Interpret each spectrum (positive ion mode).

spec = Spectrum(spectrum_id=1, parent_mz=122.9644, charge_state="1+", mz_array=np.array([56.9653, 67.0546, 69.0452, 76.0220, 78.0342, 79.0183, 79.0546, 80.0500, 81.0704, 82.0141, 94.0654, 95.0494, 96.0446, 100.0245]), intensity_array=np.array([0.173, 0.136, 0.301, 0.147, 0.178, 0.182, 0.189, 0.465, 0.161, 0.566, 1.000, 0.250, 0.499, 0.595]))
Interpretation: No confident formula. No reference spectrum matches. It comes off at 20 s.

spec = Spectrum(spectrum_id=2, parent_mz=316.1028, charge_state="1+", mz_array=np.array([56.9655, 60.0450, 70.0657, 82.0655, 83.0495, 86.0967, 98.9755, 151.0388, 173.9844, 179.0336, 196.0602, 215.9948, 276.0154, 316.1017]), intensity_array=np.array([0.438, 0.459, 0.386, 0.302, 0.329, 0.312, 0.593, 0.601, 0.447, 1.000, 0.333, 0.362, 0.454, 0.693]), ion=["", "C2H6NO+", "C4H8N+", "C5H8N+", "C5H7O+", "C5H12N+", "", "C8H7O3+", "", "C9H7O4+", "C9H10NO4+", "", "", "C13H18NO8+ (precursor)"])
Interpretation: Best ion formula, uncertain: C13H18NO8+. (p = 0.78). It comes off at 20 s.

spec = Spectrum(spectrum_id=3, parent_mz=458.1277, charge_state="1+", mz_array=np.array([56.9654, 70.0657, 72.0813, 84.0448, 84.0811, 86.0968, 89.0602, 98.9756, 102.0551, 129.1023, 140.0016, 158.0123, 440.1166, 458.1264]), intensity_array=np.array([1.000, 0.927, 0.406, 0.531, 0.773, 0.463, 0.425, 0.813, 0.396, 0.367, 0.753, 0.387, 0.555, 0.427]), ion=["", "C4H8N+", "C4H10N+", "C4H6NO+", "C5H10N+", "C5H12N+", "C4H9O2+", "", "C4H8NO2+", "", "", "", "C17H23NNaO11+", "C17H25NNaO12+ (precursor)"])
Interpretation: Best ion formula, uncertain: C17H25NNaO12+. This ion alone may not settle the call. (p = 0.73). It comes off at 21 s.

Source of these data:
Acquired on: Q Exactive Plus
Method: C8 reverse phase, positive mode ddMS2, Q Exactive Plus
Run type: standard
Data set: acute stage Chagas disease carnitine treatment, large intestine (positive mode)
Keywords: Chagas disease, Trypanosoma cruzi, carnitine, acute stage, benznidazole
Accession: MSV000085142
